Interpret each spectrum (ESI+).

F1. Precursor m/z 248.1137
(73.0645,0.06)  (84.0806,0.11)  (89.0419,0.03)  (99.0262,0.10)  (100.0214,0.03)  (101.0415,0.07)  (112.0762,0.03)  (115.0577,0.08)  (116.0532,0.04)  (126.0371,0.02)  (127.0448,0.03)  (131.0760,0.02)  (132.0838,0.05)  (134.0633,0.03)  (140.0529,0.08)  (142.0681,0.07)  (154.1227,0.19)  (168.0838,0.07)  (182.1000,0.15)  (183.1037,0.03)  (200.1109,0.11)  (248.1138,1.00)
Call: Neutral losses: CH4S to 200.1109. Ranked ion formulas (unconfirmed): C11H22NOS2+ (97% of fragment height). The first would be C11H21NOS2 as [M+H]+. Under C11H22NOS2+: main product ions: 200.1109 C10H18NOS+, 182.1000 C10H16NS+, 168.0838 C9H14NS+, 154.1227 C9H16NO+, 142.0681 C7H12NS+, 140.0529 C7H10NS+, 134.0633 C5H12NOS+, 132.0838 C6H14NS+, 126.0371 C6H8NS+, 116.0532 C5H10NS+, 115.0577 C6H11S+, 112.0762 C6H10NO+, 101.0415 C5H9S+, 100.0214 C4H6NS+, 99.0262 C5H7S+, 89.0419 C4H9S+, 84.0806 C5H10N+, 73.0645 C4H9O+. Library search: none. Retention 543 s.

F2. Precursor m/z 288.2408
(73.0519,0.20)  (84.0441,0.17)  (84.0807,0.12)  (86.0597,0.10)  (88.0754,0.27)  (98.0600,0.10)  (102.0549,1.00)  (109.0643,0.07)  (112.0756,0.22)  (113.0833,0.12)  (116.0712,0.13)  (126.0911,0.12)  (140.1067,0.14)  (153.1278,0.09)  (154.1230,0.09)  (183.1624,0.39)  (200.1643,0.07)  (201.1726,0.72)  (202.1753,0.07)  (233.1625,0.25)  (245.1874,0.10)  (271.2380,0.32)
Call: Small ions: 88.0754 C4H10NO+, 86.0597 C4H8NO+, 84.0807 C5H10N+, 84.0441 C4H6NO+. Possible markers: 84.0441 (glutamate or glutamine fragment). Formula: undetermined. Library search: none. Retention 543 s.

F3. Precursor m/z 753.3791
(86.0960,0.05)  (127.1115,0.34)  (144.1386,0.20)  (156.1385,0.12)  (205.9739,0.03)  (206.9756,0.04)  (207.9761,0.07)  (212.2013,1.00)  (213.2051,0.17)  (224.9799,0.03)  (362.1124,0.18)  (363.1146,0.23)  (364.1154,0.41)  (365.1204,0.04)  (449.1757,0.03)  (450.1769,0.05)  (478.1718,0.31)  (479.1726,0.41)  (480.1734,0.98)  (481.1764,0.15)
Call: Small ions: 156.1385 C9H18NO+, 144.1386 C8H18NO+. Formula: undetermined. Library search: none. Retention 555 s.

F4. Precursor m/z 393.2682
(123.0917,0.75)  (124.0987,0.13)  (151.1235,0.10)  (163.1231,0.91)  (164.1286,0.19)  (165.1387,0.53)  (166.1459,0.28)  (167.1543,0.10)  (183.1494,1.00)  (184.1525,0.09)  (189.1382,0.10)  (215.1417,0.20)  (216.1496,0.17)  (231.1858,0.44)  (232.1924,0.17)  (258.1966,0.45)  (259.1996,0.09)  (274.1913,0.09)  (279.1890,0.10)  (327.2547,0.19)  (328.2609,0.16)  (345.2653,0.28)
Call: Neutral losses: CH4S to 345.2653. Small ions: 167.1543 C10H19N2+, 165.1387 C10H17N2+, 151.1235 C9H15N2+, 123.0917 C7H11N2+. Formula: undetermined. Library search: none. Retention 559 s.

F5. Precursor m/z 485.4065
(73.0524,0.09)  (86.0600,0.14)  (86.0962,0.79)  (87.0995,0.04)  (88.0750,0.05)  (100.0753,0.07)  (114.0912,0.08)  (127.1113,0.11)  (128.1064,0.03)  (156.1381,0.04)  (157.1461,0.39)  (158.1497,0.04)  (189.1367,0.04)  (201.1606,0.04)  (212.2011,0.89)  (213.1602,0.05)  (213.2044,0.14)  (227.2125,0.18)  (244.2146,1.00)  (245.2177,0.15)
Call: Small ions: 86.0962 C5H12N+, 86.0600 C4H8NO+. Possible markers: 86.0962 (leucine or isoleucine immonium). Formula: undetermined. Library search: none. Retention 559 s.

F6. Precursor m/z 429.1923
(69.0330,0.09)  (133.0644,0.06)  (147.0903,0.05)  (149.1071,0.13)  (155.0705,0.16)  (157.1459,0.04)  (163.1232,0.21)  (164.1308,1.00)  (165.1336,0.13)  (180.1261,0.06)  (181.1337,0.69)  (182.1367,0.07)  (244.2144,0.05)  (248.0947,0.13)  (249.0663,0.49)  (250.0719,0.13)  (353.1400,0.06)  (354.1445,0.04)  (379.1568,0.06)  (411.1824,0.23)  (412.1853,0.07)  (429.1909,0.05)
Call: Neutral losses: H2O to 411.1824. Ranked ion formulas (unconfirmed): C25H25N4O3+ (87% of fragment height). The first would be C25H24N4O3 as [M+H]+. Under C25H25N4O3+: fragment formulas: 411.1824 C25H23N4O2+, 379.1568 C24H19N4O+, 353.1400 C22H17N4O+, 249.0663 C15H9N2O2+, 181.1337 C10H17N2O+, 163.1232 C10H15N2+, 155.0705 C8H11O3+, 149.1071 C9H13N2+, 133.0644 C9H9O+, 69.0330 C4H5O+. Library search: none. Retention 590 s.

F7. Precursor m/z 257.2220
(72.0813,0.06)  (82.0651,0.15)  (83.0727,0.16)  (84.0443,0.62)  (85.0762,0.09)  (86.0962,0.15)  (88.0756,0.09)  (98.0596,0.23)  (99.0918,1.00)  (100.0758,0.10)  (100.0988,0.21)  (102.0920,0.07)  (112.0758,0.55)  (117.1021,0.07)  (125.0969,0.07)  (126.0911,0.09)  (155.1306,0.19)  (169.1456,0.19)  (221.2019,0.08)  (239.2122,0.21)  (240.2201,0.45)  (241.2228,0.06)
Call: Neutral losses: H2O to 239.2122. Ranked ion formulas (unconfirmed): C14H29N2O2+ (100% of fragment height). Under C14H29N2O2+: fragment formulas: 239.2122 C14H27N2O+, 221.2019 C14H25N2+, 126.0911 C7H12NO+, 125.0969 C8H13O+, 117.1021 C5H13N2O+, 112.0758 C6H10NO+, 102.0920 C5H12NO+, 100.0758 C5H10NO+, 99.0918 C5H11N2+, 98.0596 C5H8NO+, 88.0756 C4H10NO+, 86.0962 C5H12N+, 85.0762 C4H9N2+, 84.0443 C4H6NO+, 82.0651 C5H8N+, 72.0813 C4H10N+. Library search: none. Retention 593 s.

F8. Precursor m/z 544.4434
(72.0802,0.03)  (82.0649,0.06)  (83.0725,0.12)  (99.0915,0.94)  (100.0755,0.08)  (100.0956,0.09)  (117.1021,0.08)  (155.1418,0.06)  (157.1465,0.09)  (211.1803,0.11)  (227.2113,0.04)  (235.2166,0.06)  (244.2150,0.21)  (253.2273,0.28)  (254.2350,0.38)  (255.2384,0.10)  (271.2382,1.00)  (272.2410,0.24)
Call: Small ions: 117.1021 C5H13N2O+, 99.0915 C5H11N2+, 82.0649 C5H8N+. Formula: undetermined. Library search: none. Retention 643 s.

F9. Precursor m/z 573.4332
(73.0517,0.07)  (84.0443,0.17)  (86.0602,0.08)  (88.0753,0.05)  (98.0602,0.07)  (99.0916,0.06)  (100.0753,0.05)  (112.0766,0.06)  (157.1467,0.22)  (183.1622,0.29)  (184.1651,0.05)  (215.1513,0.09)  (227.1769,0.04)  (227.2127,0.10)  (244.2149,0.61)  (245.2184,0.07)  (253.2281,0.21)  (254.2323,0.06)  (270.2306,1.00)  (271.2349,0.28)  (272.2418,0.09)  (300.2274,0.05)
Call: Small ions: 112.0766 C6H10NO+, 99.0916 C5H11N2+, 88.0753 C4H10NO+, 86.0602 C4H8NO+, 84.0443 C4H6NO+. Possible markers: 84.0443 (glutamate or glutamine fragment). Formula: undetermined. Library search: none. Retention 648 s.

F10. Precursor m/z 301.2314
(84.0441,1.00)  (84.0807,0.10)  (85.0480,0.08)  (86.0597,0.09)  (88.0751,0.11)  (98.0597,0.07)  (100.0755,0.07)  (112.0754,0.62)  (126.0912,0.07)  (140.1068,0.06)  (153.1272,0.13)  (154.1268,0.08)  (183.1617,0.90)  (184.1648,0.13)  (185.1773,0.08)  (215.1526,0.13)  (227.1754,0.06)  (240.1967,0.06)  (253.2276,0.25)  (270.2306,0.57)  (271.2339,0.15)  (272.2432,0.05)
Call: Neutral losses: CH4S to 253.2276. Small ions: 88.0751 C4H10NO+, 86.0597 C4H8NO+, 84.0807 C5H10N+, 84.0441 C4H6NO+. Possible markers: 84.0441 (glutamate or glutamine fragment). Formula: undetermined. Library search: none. Retention 655 s.

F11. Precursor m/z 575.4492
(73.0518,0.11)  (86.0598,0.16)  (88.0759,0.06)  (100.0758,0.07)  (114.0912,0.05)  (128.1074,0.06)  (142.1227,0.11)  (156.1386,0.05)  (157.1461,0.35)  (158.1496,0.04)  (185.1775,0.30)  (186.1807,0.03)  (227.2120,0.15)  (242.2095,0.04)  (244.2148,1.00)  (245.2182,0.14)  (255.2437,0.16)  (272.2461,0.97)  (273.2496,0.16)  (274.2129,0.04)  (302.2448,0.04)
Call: Small ions: 156.1386 C9H18NO+, 128.1074 C7H14NO+, 88.0759 C4H10NO+, 86.0598 C4H8NO+. Formula: undetermined. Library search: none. Retention 670 s.

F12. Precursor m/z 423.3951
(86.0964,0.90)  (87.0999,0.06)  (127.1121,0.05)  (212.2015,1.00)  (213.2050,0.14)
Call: The ion at 212.2015 would be the monomer if this is a proton-bound dimer. Ranked ion formulas (unconfirmed): C26H51N2O2+ (79% of fragment height). Under C26H51N2O2+: fragments: 212.2015 C13H26NO+, 127.1121 C8H15O+, 86.0964 C5H12N+. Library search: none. Retention 678 s.

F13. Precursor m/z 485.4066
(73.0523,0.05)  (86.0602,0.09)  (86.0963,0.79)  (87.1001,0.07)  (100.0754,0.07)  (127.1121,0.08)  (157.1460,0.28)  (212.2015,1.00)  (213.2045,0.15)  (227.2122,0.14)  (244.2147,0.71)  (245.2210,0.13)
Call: Small ions: 127.1121 C8H15O+, 86.0963 C5H12N+, 86.0602 C4H8NO+. Possible markers: 86.0963 (leucine or isoleucine immonium). Ranked ion formulas (unconfirmed): C26H53N4O4+ (89% of fragment height). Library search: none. Retention 678 s.

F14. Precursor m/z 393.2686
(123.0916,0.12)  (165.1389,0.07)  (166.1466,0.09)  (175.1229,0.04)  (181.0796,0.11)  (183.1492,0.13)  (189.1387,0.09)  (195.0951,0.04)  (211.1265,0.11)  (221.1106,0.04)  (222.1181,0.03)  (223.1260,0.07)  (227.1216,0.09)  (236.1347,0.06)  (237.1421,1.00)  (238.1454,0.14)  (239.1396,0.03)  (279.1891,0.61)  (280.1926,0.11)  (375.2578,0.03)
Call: Small ions: 165.1389 C10H17N2+, 123.0916 C7H11N2+. Ranked ion formulas (unconfirmed): C21H37N4OS+ (87% of fragment height). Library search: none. Retention 701 s.

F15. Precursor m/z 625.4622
(95.0342,0.15)  (108.0424,0.06)[C4H7NNaO+]  (110.0580,0.04)  (122.0578,0.05)[C5H9NNaO+]  (150.0888,0.03)  (164.1050,0.03)  (178.1208,0.04)[C9H17NNaO+]  (207.1597,0.28)  (208.1640,0.04)  (239.1501,0.15)  (251.1735,0.39)[C12H24N2NaO2+]  (252.1768,0.06)  (294.2288,0.09)  (324.2262,1.00)  (325.2296,0.17)
Call: Tentative composition C30H62N6NaO6+. Retention 728 s.

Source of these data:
Organism or sample type: Burkholderia cenocepacia
Mass spectrometer: impact II
Preparation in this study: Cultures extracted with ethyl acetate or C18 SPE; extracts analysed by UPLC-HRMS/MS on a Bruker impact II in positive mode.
Medium: M9 minimal medium
Method: positive mode, impact II
Genotype: wild type
Extract: ethyl acetate
Strain: K56-2
Project: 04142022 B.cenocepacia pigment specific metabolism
